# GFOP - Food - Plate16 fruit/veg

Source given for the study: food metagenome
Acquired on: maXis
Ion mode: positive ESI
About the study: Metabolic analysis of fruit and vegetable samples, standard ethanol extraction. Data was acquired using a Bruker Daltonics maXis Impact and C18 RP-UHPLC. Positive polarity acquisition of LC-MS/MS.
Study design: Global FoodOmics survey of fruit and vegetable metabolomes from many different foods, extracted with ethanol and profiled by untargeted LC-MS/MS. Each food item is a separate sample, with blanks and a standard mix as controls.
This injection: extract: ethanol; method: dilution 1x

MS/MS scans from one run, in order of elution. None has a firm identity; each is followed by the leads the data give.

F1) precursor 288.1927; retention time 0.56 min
{72.082,15; 86.097,100 "C5H12N+"; 112.051,8 "C4H6N3O+"; 123.045,17 "C7H7O2+"; 143.119,22 "C7H15N2O+"; 147.044,38 "C9H7O2+"; 173.129,21 "C8H17N2O2+"; 175.110,21 "C10H13N3+•"; 185.165,19 "C10H21N2O+"; 187.145,13 "C9H19N2O2+"}
Call: Tentative composition C13H26N3O4+. This scan alone may not settle the call.
Possible structures for C13H25N3O4 [M+H]+ (probability): Leu-Gly-Val, CC(C)CC(N)C(=O)NCC(=O)NC(C(=O)O)C(C)C (0.10); Val-Gly-Ile, CCC(C)C(NC(=O)CNC(=O)C(N)C(C)C)C(=O)O (0.04); Ile-Gly-Val, CCC(C)C(N)C(=O)NCC(=O)NC(C(=O)O)C(C)C (0.04); Gly-Leu-Val, CC(C)CC(NC(=O)CN)C(=O)NC(C(=O)O)C(C)C (0.03); Val-Ile-Gly, CCC(C)C(NC(=O)C(N)C(C)C)C(=O)NCC(=O)O (0.03); none of these (0.76)

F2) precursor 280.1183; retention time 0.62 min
{72.081,35 "C4H10N+"; 87.031,22; 123.044,22 "C7H7O2+"; 136.075,83 "C8H10NO+"; 145.073,57; 165.054,41 "C9H9O3+"; 214.144,100; 234.113,30 "C13H16NO3+ (CH2O2 lost)"; 242.140,29; 260.148,17}
Call: Likely formula C14H17NO5 ([M+H]+, ion C14H18NO5+). Likely class: Carboxylic acids and derivatives.
Possible structures for C14H17NO5 [M+H]+ (probability): CC(=O)CCC(=O)NC(Cc1ccc(O)cc1)C(=O)O (in silico) (0.10); none of these (0.90)

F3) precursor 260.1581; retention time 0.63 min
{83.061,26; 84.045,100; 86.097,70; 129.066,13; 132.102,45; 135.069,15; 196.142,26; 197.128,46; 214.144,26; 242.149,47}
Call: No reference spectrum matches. No formula scored well. Precursor loses CH2O2 + H2O to 196.142. By mass alone: 132.102 C6H14NO2+, 86.097 C5H12N+. Possible markers: 86.097 (leucine or isoleucine immonium).

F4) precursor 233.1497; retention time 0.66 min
{74.061,100 "C3H8NO+"; 84.045,9 "C4H6NO+"; 86.097,80 "C5H12N+"; 97.030,15; 103.054,17 "C8H7+"; 120.080,55 "C8H10N+"; 132.101,48 "C6H14NO2+"; 142.122,12 "C8H16NO+ (C2H5NO3 lost)"; 169.132,16; 187.143,22 "C9H19N2O2+ (CH2O2 lost)"}
Call: Tentative composition C10H21N2O4+. This ion alone may not settle the call.

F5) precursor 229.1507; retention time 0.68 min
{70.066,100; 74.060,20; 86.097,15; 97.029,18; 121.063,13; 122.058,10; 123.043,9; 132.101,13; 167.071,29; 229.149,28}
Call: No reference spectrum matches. No formula scored well. By mass alone: 74.060 C3H8NO+.

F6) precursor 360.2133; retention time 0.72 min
{72.082,19; 86.097,100 "C5H12N+"; 129.102,20 "C6H13N2O+"; 130.051,7 "C5H8NO3+"; 148.060,45 "C5H10NO4+"; 181.050,8 "C9H9O4+"; 185.165,84 "C10H21N2O+"; 199.181,7 "C11H23N2O+"; 247.129,24 "C10H19N2O5+"; 261.146,13}
Call: Tentatively Ile-Val-Glu, CCC(C)C(N)C(=O)NC(C(=O)NC(CCC(=O)O)C(=O)O)C(C)C or a related isomer (C16H29N3O6, [M+H]+). Likely class: Polypeptides.
Possible structures for C16H29N3O6 [M+H]+ (probability): Leu-Val-Glu, CC(C)CC(N)C(=O)NC(C(=O)NC(CCC(=O)O)C(=O)O)C(C)C (0.18); Ile-Val-Glu, CCC(C)C(N)C(=O)NC(C(=O)NC(CCC(=O)O)C(=O)O)C(C)C (0.09); Val-Leu-Glu, CC(C)CC(NC(=O)C(N)C(C)C)C(=O)NC(CCC(=O)O)C(=O)O (0.04); none of these (0.69)

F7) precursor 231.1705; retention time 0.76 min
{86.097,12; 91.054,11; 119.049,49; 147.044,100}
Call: The ion is C11H23N2O3+. This scan alone may not settle the call. Some main peaks are unassigned, so the spectrum may be mixed.

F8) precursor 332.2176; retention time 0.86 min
{72.081,24 "C4H10N+"; 86.097,100 "C5H12N+"; 122.060,12 "C7H8NO+"; 140.071,15 "C7H10NO2+"; 149.061,15 "C9H9O2+"; 157.077,15 "C10H9N2+"; 158.080,31; 185.165,70 "C10H21N2O+"; 186.123,14 "C8H16N3O2+"; 219.135,18 "C9H19N2O4+"}
Call: Likely formula C15H29N3O5 ([M+H]+, ion C15H30N3O5+). This scan alone may not settle the call.

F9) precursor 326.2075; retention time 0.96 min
{70.066,12; 86.097,10 "C5H12N+"; 116.070,23 "C5H10NO2+"; 120.081,15 "C8H10N+"; 183.150,7 "C10H19N2O+"; 211.144,6 "C11H19N2O2+"; 213.123,100 "C10H17N2O3+"; 214.129,8}
Call: Tentatively Ile-Pro-Pro, CCC(C)C(N)C(=O)N1CCCC1C(=O)N1CCCC1C(=O)O or a related isomer (C16H27N3O4, [M+H]+). Likely class: Polypeptides.
Possible structures for C16H27N3O4 [M+H]+ (probability): Ile-Pro-Pro, CCC(C)C(N)C(=O)N1CCCC1C(=O)N1CCCC1C(=O)O (0.34); Leu-Pro-Pro, CC(C)CC(N)C(=O)N1CCCC1C(=O)N1CCCC1C(=O)O (0.30); none of these (0.36)

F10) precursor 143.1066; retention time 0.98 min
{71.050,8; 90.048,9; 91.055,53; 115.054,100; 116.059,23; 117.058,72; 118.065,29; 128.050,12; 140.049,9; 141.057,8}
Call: Tentative composition C8H15O2+. Some main peaks are unassigned, so the spectrum may be mixed.

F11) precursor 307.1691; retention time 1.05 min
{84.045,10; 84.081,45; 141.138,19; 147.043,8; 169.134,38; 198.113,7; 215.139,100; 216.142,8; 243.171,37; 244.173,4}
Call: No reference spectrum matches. Candidate ion formulas, none certain: C13H27N2O4S+ (score 0.23, explains 73%). By mass alone: 169.134 C9H17N2O+, 141.138 C8H17N2+, 84.081 C5H10N+. Possible markers: 84.081 (lysine or pipecolate immonium).

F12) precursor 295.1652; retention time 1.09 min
{84.045,10 "C4H6NO+"; 86.097,38 "C5H12N+"; 120.081,62 "C8H10N+"; 123.044,7 "C7H7O2+"; 136.072,22; 147.043,7; 164.093,100; 165.054,11 "C9H9O3+"; 166.086,22 "C9H12NO2+"; 182.082,8 "C9H12NO3+"}
Call: The ion is C15H23N2O4+. Likely class: Carboxylic acids and derivatives.

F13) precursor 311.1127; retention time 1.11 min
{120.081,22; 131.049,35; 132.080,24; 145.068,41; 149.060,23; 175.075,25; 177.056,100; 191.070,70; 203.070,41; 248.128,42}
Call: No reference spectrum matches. No formula scored well. Precursor loses C6H10O5 to 149.060, C6H12O6 to 131.049. By mass alone: 120.081 C8H10N+. Possible markers: 120.081 (phenylalanine immonium).

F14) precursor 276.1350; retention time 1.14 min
{117.061,7; 130.065,20 "C9H8N+"; 132.081,57 "C9H10N+"; 133.085,7; 142.065,14 "C10H8N+"; 144.081,46 "C10H10N+"; 147.045,6 "C9H7O2+"; 159.092,100 "C10H11N2+"; 160.094,13; 170.061,19}
Call: Tentatively tryptophylalanine, CC(NC(=O)C(N)Cc1c[nH]c2ccccc12)C(=O)O or a related isomer (C14H17N3O3, [M+H]+). Likely class: Carboxylic acids and derivatives.
Possible structures for C14H17N3O3 [M+H]+ (probability): tryptophylalanine, CC(NC(=O)C(N)Cc1c[nH]c2ccccc12)C(=O)O (0.67); none of these (0.33)

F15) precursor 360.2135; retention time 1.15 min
{86.097,81 "C5H12N+"; 140.070,14 "C7H10NO2+"; 147.041,15 "C4H7N2O4+"; 164.107,24 "C10H14NO+"; 186.112,17 "C9H16NO3+"; 199.182,32; 200.128,100 "C10H18NO3+"; 218.140,26; 247.129,16 "C10H19N2O5+"; 307.164,13}
Call: Tentative composition C16H30N3O6+.
